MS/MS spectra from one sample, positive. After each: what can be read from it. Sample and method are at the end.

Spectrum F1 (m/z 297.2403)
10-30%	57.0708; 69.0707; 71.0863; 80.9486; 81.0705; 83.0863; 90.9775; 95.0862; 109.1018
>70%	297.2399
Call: Likely 2-(2-dodecoxyethoxy)ethanol, CCCCCCCCCCCCOCCOCCO or a close isomer (C16H34O3, [M+Na]+). Likely class: Organooxygen compounds. Another ion of the same compound would help confirm this. Observed at 6.1 min.
Assigned peaks: 297.2399 precursor | 109.1018 C8H13+ | 95.0862 C7H11+ | 83.0863 C6H11+ | 81.0705 C6H9+ | 71.0863 C5H11+ | 69.0707 C5H9+ | 57.0708 C4H9+

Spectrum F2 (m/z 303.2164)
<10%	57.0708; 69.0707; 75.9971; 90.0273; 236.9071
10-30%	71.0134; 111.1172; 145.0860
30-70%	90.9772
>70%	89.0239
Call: Tentatively dibutyl 2-butoxybutanedioate, CCCCOC(=O)CC(OCCCC)C(=O)OCCCC (C16H30O5, [M+H]+). Observed at 6.2 min.
Assigned peaks: 145.0860 C7H13O3+ | 111.1172 C8H15+ | 89.0239 C3H5O3+ | 71.0134 C3H3O2+ | 69.0707 C5H9+ | 57.0708 C4H9+
Possible structures for C16H30O5 [M+H]+ (probability): 55% dibutyl 2-butoxybutanedioate, CCCCOC(=O)CC(OCCCC)C(=O)OCCCC | 9% bis(2-methylpropyl) 2-(2-methylpropoxy)butanedioate, CC(C)COC(=O)CC(OCC(C)C)C(=O)OCC(C)C | 36% something else

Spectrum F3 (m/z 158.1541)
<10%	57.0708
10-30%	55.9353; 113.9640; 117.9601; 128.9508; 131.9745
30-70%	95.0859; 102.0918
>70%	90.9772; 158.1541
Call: Ion C9H20NO+, likely [M+H]+ of C9H19NO; structure open. Observed at 6.4 min.

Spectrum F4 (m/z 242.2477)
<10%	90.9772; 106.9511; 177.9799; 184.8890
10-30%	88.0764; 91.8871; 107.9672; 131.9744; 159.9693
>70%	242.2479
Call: Composition C15H32NO+; not identified further. A better scan would help confirm this. Observed at 6.1 min.

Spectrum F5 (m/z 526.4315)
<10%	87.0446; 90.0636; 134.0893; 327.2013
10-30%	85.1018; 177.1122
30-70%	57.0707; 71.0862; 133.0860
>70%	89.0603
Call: Tentatively CCCCCCCCCCCCCOCCOCCOCCOCCOCCOCCOCCO or a related isomer (C27H56O8, [M+NH4]+). Likely class: Organooxygen compounds. Observed at 6.1 min.
Assigned peaks: 327.2013 C14H31O8+ | 85.1018 C6H13+ | 71.0862 C5H11+ | 57.0707 C4H9+
Possible structures for C27H56O8 [M+NH4]+ (probability): 69% CCCCCCCCCCCCCOCCOCCOCCOCCOCCOCCOCCO | 4% CC(C)CCCCCCCCCCOCCOCCOCCOCCOCCOCCOCCO | 27% something else

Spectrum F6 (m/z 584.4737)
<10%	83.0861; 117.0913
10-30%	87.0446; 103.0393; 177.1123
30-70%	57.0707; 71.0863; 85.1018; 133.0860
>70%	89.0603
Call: Tentatively CCCCCCCCCCCCCCOCCOCCOCCOCCOCCOCCOCCOCCO or a related isomer (C30H62O9, [M+NH4]+). Observed at 6.1 min.
Assigned peaks: 177.1123 C8H17O4+ | 133.0860 C6H13O3+ | 117.0913 C6H13O2+ | 103.0393 C4H7O3+ | 89.0603 C4H9O2+ | 87.0446 C4H7O2+ | 85.1018 C6H13+ | 83.0861 C6H11+ | 71.0863 C5H11+ | 57.0707 C4H9+
Possible structures for C30H62O9 [M+NH4]+ (probability): 51% CCCCCCCCCCCCCCOCCOCCOCCOCCOCCOCCOCCOCCO | 49% something else

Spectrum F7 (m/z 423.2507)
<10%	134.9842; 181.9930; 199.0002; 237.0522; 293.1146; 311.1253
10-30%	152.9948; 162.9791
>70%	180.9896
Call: Tentatively dibutyl 2-dibutoxyphosphorylbutanedioate, CCCCOC(=O)CC(C(=O)OCCCC)P(=O)(OCCCC)OCCCC (C20H39O7P, [M+H]+). Observed at 6.1 min.
Assigned peaks: 237.0522 C8H14O6P+ | 180.9896 C4H6O6P+ | 162.9791 C4H4O5P+ | 152.9948 C3H6O5P+ | 134.9842 C3H4O4P+
Possible structures for C20H39O7P [M+H]+ (probability): 64% dibutyl 2-dibutoxyphosphorylbutanedioate, CCCCOC(=O)CC(C(=O)OCCCC)P(=O)(OCCCC)OCCCC | 36% something else

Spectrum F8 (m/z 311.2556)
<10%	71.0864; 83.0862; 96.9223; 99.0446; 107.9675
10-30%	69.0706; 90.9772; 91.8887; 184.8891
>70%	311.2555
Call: Composition C17H36NaO3+; not identified further. Another ion of the same compound would help confirm this. Observed at 6.4 min.

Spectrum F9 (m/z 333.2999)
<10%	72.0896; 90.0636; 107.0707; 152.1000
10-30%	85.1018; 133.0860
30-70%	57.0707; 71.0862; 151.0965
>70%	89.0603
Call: Tentatively 2-[2-(2-tridecoxyethoxy)ethoxy]ethanol, CCCCCCCCCCCCCOCCOCCOCCO or a related isomer (C19H40O4, [M+H]+). Observed at 6.2 min.
Assigned peaks: 151.0965 C6H15O4+ | 107.0707 C4H11O3+ | 85.1018 C6H13+ | 71.0862 C5H11+ | 57.0707 C4H9+
Possible structures for C19H40O4 [M+H]+ (probability): 65% 2-[2-(2-tridecoxyethoxy)ethoxy]ethanol, CCCCCCCCCCCCCOCCOCCOCCO | 4% 2-[2-[2-(11-methyldodecoxy)ethoxy]ethoxy]ethanol, CC(C)CCCCCCCCCCOCCOCCOCCO | 31% something else

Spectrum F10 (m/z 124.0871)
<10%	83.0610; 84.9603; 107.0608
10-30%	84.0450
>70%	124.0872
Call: Best ion formula, uncertain: C6H10N3+. Observed at 6.2 min.

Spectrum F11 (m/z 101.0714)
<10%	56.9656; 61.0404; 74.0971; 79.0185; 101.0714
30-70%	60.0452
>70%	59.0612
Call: Best ion formula, uncertain: C4H9N2O+. Observed at 6.4 min.
Assigned peaks: 101.0714 precursor | 60.0452 C2H6NO+ (loss of C2H3N) | 59.0612 C2H7N2+ (loss of C2H2O)

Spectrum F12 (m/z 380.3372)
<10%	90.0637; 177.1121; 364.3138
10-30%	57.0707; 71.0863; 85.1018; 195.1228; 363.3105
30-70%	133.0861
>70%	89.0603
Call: Likely 3,6,9,12-Tetraoxatetracosan-1-ol, CCCCCCCCCCCCOCCOCCOCCOCCO or a close isomer (C20H42O5, [M+NH4]+). Observed at 6.1 min.
Assigned peaks: 363.3105 C20H43O5+ (loss of NH3) | 195.1228 C8H19O5+ | 85.1018 C6H13+ | 71.0863 C5H11+ | 57.0707 C4H9+
Possible structures for C20H42O5 [M+NH4]+ (probability): 79% 3,6,9,12-Tetraoxatetracosan-1-ol, CCCCCCCCCCCCOCCOCCOCCOCCO | 5% 2-[2-[2-[2-(5-methylundecoxy)ethoxy]ethoxy]ethoxy]ethanol, CCCCCCC(C)CCCCOCCOCCOCCOCCO | 16% something else

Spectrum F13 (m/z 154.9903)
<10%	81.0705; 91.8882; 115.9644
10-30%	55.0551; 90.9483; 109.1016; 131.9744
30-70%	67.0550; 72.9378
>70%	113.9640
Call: Likely iron adduct ion: FeC4H7N2O+. Observed at 6.3 min.

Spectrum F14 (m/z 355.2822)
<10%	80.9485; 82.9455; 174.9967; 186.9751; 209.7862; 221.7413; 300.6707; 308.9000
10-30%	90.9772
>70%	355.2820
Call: Composition C19H40NaO4+; not identified further. Another ion of the same compound would help confirm this. Observed at 6.4 min.

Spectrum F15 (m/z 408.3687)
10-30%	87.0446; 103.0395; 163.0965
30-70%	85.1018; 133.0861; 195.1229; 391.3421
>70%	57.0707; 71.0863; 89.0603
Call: Tentatively 2-[2-[2-(2-tetradecoxyethoxy)ethoxy]ethoxy]ethanol, CCCCCCCCCCCCCCOCCOCCOCCOCCO or a related isomer (C22H46O5, [M+NH4]+). Observed at 6.2 min.
Assigned peaks: 391.3421 C22H47O5+ (loss of NH3) | 195.1229 C8H19O5+ | 163.0965 C7H15O4+ | 103.0395 C4H7O3+ | 87.0446 C4H7O2+ | 85.1018 C6H13+ | 71.0863 C5H11+ | 57.0707 C4H9+
Possible structures for C22H46O5 [M+NH4]+ (probability): 20% 2-[2-[2-(2-tetradecoxyethoxy)ethoxy]ethoxy]ethanol, CCCCCCCCCCCCCCOCCOCCOCCOCCO | 80% something else

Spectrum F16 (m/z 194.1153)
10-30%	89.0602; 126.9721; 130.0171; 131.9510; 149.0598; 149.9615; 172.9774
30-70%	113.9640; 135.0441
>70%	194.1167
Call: Likely inorganic or metal-containing ion. A better scan would help confirm this. Observed at 6.1 min.

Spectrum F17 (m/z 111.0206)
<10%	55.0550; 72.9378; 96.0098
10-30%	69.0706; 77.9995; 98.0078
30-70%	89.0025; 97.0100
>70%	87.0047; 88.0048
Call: Best ion formula, uncertain: C2H8O3P+. A better scan would help confirm this. Much of the strong signal is not assigned to this ion. Observed at 6.1 min.

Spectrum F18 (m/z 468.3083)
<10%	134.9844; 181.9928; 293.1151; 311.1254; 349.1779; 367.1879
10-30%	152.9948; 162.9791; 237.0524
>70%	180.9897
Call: Ion C22H47NO7P+, likely [M+NH4]+ of C22H43O7P; structure open. Observed at 6.2 min.
Assigned peaks: 311.1254 C12H24O7P+ | 237.0524 C8H14O6P+ | 180.9897 C4H6O6P+ | 162.9791 C4H4O5P+ | 152.9948 C3H6O5P+ | 134.9844 C3H4O4P+

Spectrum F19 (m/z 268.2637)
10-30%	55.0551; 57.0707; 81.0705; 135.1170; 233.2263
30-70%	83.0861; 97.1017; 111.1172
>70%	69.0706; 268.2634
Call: Tentatively the lipid FA 17:1 amide (C17H33NO, [M+H]+). Observed at 6.3 min.
Assigned peaks: 268.2634 precursor | 233.2263 C17H29+ (loss of H2O + NH3) | 135.1170 C10H15+ | 111.1172 C8H15+ | 97.1017 C7H13+ | 83.0861 C6H11+ | 81.0705 C6H9+ | 69.0706 C5H9+ | 57.0707 C4H9+ | 55.0551 C4H7+

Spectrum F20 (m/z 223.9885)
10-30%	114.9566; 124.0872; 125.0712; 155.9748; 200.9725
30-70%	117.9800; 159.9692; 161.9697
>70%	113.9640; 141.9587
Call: Likely inorganic or metal-containing ion. Observed at 6.3 min.

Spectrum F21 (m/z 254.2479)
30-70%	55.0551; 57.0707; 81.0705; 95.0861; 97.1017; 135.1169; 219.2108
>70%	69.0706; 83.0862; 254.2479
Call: Ion C16H32NO+, likely [M+H]+ of C16H31NO; structure open. Likely class: Fatty Acyls. Observed at 6.0 min.
Assigned peaks: 254.2479 precursor | 219.2108 C16H27+ (loss of H2O + NH3) | 135.1169 C10H15+ | 97.1017 C7H13+ | 95.0861 C7H11+ | 83.0862 C6H11+ | 81.0705 C6H9+ | 69.0706 C5H9+ | 57.0707 C4H9+ | 55.0551 C4H7+

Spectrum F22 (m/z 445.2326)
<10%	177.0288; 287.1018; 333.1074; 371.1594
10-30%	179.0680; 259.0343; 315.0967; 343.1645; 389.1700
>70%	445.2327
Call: Tentatively dibutyl 2-dibutoxyphosphorylbutanedioate, CCCCOC(=O)CC(C(=O)OCCCC)P(=O)(OCCCC)OCCCC (C20H39O7P, [M+Na]+). Likely class: Organic phosphonic acids and derivatives. Observed at 6.1 min.
Assigned peaks: 445.2327 precursor | 389.1700 C16H31NaO7P+ (loss of C4H8) | 371.1594 C16H29NaO6P+ (loss of C4H10O) | 343.1645 C15H29NaO5P+ | 333.1074 C12H23NaO7P+ | 315.0967 C12H21NaO6P+ | 287.1018 C11H21NaO5P+ | 259.0343 C8H13NaO6P+ | 179.0680 C8H12NaO3+ | 177.0288 C4H11NaO4P+
Possible structures for C20H39O7P [M+Na]+ (probability): 54% dibutyl 2-dibutoxyphosphorylbutanedioate, CCCCOC(=O)CC(C(=O)OCCCC)P(=O)(OCCCC)OCCCC | 6% CC(C)COC(=O)CC(C(=O)OCC(C)C)P(=O)(OCC(C)C)OCC(C)C (in silico) | 40% something else

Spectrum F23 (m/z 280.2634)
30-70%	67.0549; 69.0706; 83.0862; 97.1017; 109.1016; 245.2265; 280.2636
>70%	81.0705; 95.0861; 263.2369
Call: Tentatively the lipid FA 18:2 amide (C18H33NO, [M+H]+). Observed at 6.2 min.
Assigned peaks: 280.2636 precursor | 263.2369 C18H31O+ (loss of NH3) | 245.2265 C18H29+ (loss of H2O + NH3) | 109.1016 C8H13+ | 97.1017 C7H13+ | 95.0861 C7H11+ | 83.0862 C6H11+ | 81.0705 C6H9+ | 69.0706 C5H9+ | 67.0549 C5H7+

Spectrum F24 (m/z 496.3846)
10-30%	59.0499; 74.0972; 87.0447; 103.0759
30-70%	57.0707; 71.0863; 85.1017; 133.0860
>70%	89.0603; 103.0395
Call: Tentatively CCCCCCCCCCCCCOCCOCCOCCOCCOCCOCC(=O)O or a related isomer (C25H50O8, [M+NH4]+). Likely class: Carboxylic acids and derivatives. Observed at 6.1 min.
Assigned peaks: 133.0860 C6H13O3+ | 103.0759 C5H11O2+ | 103.0395 C4H7O3+ | 89.0603 C4H9O2+ | 87.0447 C4H7O2+ | 85.1017 C6H13+ | 71.0863 C5H11+ | 59.0499 C3H7O+ | 57.0707 C4H9+
Possible structures for C25H50O8 [M+NH4]+ (probability): 58% CCCCCCCCCCCCCOCCOCCOCCOCCOCCOCC(=O)O | 42% something else

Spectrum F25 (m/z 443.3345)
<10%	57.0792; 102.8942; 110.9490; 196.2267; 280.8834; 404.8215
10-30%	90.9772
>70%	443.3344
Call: Best ion formula, uncertain: C23H48NaO6+. Another ion of the same compound would help confirm this. Observed at 6.0 min.

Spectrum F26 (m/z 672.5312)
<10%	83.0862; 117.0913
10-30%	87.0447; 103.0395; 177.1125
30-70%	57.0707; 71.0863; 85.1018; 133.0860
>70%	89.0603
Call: Small ions: 133.0860 C6H13O3+, 117.0913 C6H13O2+, 103.0395 C4H7O3+, 89.0603 C4H9O2+, 87.0447 C4H7O2+, 85.1018 C6H13+. Possible markers: 133.0860 (polyethylene glycol unit), 89.0603 (polyethylene glycol unit). No confident formula. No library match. Observed at 6.1 min.

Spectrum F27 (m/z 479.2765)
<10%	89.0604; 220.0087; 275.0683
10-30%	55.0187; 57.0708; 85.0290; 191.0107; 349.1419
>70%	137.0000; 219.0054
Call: Small ions: 89.0604 C4H9O2+, 85.0290 C4H5O2+. No confident formula. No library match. Observed at 6.1 min.

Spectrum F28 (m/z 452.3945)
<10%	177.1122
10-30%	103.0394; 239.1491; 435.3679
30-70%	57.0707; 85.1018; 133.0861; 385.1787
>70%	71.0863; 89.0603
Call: Tentatively CCCCCCCCCCCCCCOCCOCCOCCOCCOCCO or a related isomer (C24H50O6, [M+NH4]+). Observed at 6.2 min.
Assigned peaks: 239.1491 C10H23O6+ | 103.0394 C4H7O3+ | 85.1018 C6H13+ | 71.0863 C5H11+ | 57.0707 C4H9+
Possible structures for C24H50O6 [M+NH4]+ (probability): 57% CCCCCCCCCCCCCCOCCOCCOCCOCCOCCO | 43% something else

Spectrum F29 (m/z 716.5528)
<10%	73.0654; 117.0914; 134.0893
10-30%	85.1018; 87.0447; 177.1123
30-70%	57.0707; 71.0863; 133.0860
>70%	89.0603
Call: Tentatively CCCCCCCCCCCCCCOCCOCCOCCOCCOCCOCCOCCOCCOCCOCCOCCO or a related isomer (C36H74O12, [M+NH4]+). Observed at 6.1 min.
Assigned peaks: 177.1123 C8H17O4+ | 133.0860 C6H13O3+ | 117.0914 C6H13O2+ | 89.0603 C4H9O2+ | 87.0447 C4H7O2+ | 85.1018 C6H13+ | 73.0654 C4H9O+ | 71.0863 C5H11+ | 57.0707 C4H9+
Possible structures for C36H74O12 [M+NH4]+ (probability): 55% CCCCCCCCCCCCCCOCCOCCOCCOCCOCCOCCOCCOCCOCCOCCOCCO | 45% something else

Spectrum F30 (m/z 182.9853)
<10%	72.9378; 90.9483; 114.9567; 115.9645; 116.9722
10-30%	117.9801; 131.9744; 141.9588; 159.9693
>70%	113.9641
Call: Likely inorganic or metal-containing ion. Observed at 6.2 min.

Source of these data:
Organism: Homo sapiens
Mass spectrometer: Q Exactive
Study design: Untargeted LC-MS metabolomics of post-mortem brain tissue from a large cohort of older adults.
Sample: material: brain tissue
Project: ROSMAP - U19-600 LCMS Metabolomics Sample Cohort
